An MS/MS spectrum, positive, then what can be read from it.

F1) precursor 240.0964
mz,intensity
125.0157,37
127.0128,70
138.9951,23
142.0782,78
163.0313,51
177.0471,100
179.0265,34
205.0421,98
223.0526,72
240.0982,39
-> [M+H]+ of C13H16ClNO, probably Ketamine, CNC1(c2ccccc2Cl)CCCCC1=O. Class: Benzene and substituted derivatives. What was isolated is the M+2 isotope of that ion. Estimated probability 0.84. tR 1.7 min.

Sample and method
Organism: Mus musculus
Mass spectrometer: Q Exactive Plus
Study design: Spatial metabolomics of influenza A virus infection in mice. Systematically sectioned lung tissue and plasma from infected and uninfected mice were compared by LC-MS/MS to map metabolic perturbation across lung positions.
Treatment: influenza A virus infection
Method: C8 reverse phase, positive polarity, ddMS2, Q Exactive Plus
Latitude and longitude as deposited: 35.19 N, 97.44 W
Health: influenza
Material: lung tissue
Extract: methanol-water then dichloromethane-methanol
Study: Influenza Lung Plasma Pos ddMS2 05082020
